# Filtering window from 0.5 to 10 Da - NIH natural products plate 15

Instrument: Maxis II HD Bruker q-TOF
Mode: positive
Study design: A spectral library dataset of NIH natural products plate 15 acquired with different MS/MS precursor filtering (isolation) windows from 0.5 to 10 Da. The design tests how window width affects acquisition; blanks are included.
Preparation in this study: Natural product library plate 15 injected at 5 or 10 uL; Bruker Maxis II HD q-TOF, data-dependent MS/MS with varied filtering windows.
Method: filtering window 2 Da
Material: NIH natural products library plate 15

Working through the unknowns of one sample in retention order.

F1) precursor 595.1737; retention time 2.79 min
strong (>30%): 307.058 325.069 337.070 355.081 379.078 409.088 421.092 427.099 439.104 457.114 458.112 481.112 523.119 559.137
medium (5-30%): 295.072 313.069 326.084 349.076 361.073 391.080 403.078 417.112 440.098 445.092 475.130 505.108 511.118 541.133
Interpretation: The ion is C27H31O15+. A better scan would help confirm this.

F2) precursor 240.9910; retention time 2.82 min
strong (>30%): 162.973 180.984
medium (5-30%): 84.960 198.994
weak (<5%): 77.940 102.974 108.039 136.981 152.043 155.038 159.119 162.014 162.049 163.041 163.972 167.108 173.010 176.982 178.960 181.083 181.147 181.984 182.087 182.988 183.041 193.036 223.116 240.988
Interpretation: Reads as inorganic or metal-containing ion. (p = 0.80)

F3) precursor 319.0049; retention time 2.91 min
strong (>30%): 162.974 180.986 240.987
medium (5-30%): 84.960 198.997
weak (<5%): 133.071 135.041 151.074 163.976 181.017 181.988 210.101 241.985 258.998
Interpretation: Reads as inorganic or metal-containing ion. (p = 0.80)

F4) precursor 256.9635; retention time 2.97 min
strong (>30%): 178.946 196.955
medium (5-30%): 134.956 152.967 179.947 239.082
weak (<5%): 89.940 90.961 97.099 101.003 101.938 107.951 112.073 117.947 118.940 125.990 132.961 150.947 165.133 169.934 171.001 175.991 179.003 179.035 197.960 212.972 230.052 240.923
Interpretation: Reads as inorganic or metal-containing ion. (p = 0.80)

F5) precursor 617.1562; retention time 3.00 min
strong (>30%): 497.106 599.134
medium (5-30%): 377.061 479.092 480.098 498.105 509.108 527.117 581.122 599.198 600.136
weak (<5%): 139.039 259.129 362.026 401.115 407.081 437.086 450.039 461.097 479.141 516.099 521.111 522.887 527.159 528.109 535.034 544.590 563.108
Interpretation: Tentatively Vicenin 2, O=c1cc(-c2ccc(O)cc2)oc2c(C3OC(CO)C(O)C(O)C3O)c(O)c(C3OC(CO)C(O)C(O)C3O)c(O)c12 (C27H30O15, [M+Na]+). A better scan would help confirm this. (p = 0.56).
Possible structures for C27H30O15 [M+Na]+ (probability): Vicenin 2, O=c1cc(-c2ccc(O)cc2)oc2c(C3OC(CO)C(O)C(O)C3O)c(O)c(C3OC(CO)C(O)C(O)C3O)c(O)c12, p=0.56; O=c1c(-c2ccc(O)cc2)coc2c(C3OC(CO)C(O)C(O)C3O)c(O)c(C3OC(CO)C(O)C(O)C3O)c(O)c12, p=0.17; other, p=0.27
Assigned peaks: m/z 599.134 C27H28NaO14+ loss of H2O; m/z 479.092 C23H20NaO10+

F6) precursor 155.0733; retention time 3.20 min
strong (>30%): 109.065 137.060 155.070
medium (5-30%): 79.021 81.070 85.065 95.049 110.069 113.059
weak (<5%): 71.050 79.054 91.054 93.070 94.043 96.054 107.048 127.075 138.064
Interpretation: Likely formula C8H10O3 ([M+H]+, ion C8H11O3+). (p = 0.78).
Assigned peaks: m/z 155.070 precursor; m/z 137.060 C8H9O2+ loss of H2O; m/z 127.075 C7H11O2+ loss of CO; m/z 113.059 C6H9O2+ loss of C2H2O; m/z 109.065 C7H9O+ loss of CH2O2; m/z 95.049 C6H7O+ loss of C2H4O2; m/z 85.065 C5H9O+ loss of C3H2O2; m/z 81.070 C6H9+ loss of C2H2O3

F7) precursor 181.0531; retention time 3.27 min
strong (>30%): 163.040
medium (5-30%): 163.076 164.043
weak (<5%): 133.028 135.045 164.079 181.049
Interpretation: Likely calcium adduct ion: CaC6H11N3O+. (p = 0.68)

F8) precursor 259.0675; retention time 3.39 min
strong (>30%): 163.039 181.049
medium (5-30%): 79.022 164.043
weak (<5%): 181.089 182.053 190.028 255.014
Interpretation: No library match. Ranked ion formulas (unconfirmed): C8H11N4O6+ (score 0.09, explains 70%).

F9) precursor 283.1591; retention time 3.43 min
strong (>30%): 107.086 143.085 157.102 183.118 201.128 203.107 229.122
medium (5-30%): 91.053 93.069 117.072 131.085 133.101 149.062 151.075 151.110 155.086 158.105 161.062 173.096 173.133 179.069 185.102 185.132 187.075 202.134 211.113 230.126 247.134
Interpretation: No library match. Ranked ion formulas (unconfirmed): C14H24N2O2P+ (score 0.11, explains 79%). Low-mass fragments fit 173.133 C13H17+, 133.101 C10H13+, 107.086 C8H11+.

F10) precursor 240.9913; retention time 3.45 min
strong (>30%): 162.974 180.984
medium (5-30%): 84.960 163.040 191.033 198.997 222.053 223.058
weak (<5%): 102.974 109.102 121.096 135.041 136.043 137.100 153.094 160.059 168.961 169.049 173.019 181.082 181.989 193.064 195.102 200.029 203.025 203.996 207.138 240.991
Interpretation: Reads as inorganic or metal-containing ion. (p = 0.80)

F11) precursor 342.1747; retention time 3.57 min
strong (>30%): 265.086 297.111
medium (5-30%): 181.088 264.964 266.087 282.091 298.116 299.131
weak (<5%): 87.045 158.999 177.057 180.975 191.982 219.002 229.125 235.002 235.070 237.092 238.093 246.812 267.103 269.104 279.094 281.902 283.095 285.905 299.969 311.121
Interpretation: Ion formula probably C20H24NO4+. (p = 0.80).
Assigned peaks: m/z 297.111 C18H17O4+ loss of C2H7N; m/z 267.103 C17H15O3+ loss of C3H9NO; m/z 265.086 C17H13O3+ loss of C3H11NO; m/z 237.092 C16H13O2+

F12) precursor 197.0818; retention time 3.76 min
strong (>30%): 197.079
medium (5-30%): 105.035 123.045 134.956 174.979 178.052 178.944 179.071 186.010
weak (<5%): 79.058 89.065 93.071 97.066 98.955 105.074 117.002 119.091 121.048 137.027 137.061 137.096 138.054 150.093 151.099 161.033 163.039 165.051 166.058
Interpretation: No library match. No confident formula. Precursor loses H2O to 179.071, C2H4O2 to 137.061. Low-mass fragments fit 97.066 C6H9O+.

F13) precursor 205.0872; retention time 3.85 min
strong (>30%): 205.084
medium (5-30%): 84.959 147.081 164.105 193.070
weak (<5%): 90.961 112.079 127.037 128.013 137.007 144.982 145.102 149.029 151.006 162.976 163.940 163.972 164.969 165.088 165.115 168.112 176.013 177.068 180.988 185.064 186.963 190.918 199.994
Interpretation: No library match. No confident formula. Low-mass fragments fit 145.102 C11H13+.

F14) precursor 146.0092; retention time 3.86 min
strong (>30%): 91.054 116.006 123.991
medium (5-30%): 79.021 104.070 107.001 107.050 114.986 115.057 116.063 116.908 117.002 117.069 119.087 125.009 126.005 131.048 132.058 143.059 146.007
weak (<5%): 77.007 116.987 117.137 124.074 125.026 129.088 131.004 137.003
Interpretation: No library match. No confident formula.

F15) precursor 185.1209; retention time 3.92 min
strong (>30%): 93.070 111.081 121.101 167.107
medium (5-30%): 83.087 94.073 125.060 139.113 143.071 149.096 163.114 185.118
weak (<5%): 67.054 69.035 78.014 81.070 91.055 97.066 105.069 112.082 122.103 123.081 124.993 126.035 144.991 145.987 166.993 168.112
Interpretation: Likely formula C10H16O3 ([M+H]+, ion C10H17O3+). (p = 0.84).
Assigned peaks: m/z 185.118 precursor; m/z 167.107 C10H15O2+ loss of H2O; m/z 149.096 C10H13O+ loss of 2 H2O; m/z 143.071 C7H11O3+ loss of C3H6; m/z 139.113 C9H15O+ loss of CH2O2; m/z 125.060 C7H9O2+ loss of C3H8O; m/z 121.101 C9H13+ loss of CH2O2 + H2O; m/z 111.081 C7H11O+ loss of C3H6O2; m/z 97.066 C6H9O+ loss of C4H8O2; m/z 93.070 C7H9+ loss of C3H8O3; m/z 83.087 C6H11+; m/z 81.070 C6H9+

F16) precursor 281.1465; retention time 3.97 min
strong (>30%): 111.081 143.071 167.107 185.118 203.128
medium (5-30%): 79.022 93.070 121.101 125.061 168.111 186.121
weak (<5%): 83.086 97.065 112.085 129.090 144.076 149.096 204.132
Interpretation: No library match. No confident formula. Low-mass fragments fit 125.061 C7H9O2+, 121.101 C9H13+, 93.070 C7H9+.

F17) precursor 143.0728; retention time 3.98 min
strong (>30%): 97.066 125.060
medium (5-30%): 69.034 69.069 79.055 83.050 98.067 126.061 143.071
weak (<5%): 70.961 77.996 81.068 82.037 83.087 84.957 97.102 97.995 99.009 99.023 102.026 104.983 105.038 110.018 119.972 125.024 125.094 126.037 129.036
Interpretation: Likely formula C7H10O3 ([M+H]+, ion C7H11O3+). (p = 0.78).
Assigned peaks: m/z 143.071 precursor; m/z 125.060 C7H9O2+ loss of H2O; m/z 97.066 C6H9O+ loss of CH2O2; m/z 83.050 C5H7O+ loss of C2H4O2; m/z 79.055 C6H7+ loss of CH2O2 + H2O; m/z 69.034 C4H5O+ loss of C3H6O2

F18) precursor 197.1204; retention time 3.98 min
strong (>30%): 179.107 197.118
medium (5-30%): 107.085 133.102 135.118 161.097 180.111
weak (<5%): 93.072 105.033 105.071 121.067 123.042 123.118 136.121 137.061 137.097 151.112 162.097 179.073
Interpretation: [M+H]+ of C11H16O3, probably Loliolide, CC1(C)CC(O)CC2(C)OC(=O)C=C12. Class: Benzofurans. (p = 0.84).
Possible structures for C11H16O3 [M+H]+ (probability): Loliolide, CC1(C)CC(O)CC2(C)OC(=O)C=C12, p=0.84; other, p=0.16
Assigned peaks: m/z 197.118 precursor; m/z 179.107 C11H15O2+ loss of H2O; m/z 161.097 C11H13O+ loss of 2 H2O; m/z 151.112 C10H15O+ loss of CH2O2; m/z 135.118 C10H15+ loss of CH2O3; m/z 133.102 C10H13+ loss of CH2O2 + H2O; m/z 107.085 C8H11+ loss of C3H6O3; m/z 105.033 C7H5O+ loss of C4H12O2

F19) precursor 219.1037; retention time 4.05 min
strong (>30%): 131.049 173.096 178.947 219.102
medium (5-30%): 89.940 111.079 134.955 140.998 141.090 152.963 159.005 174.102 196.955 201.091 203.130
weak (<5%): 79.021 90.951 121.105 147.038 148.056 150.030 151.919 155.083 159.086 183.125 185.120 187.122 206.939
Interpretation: Likely formula C13H14O3 ([M+H]+, ion C13H15O3+).
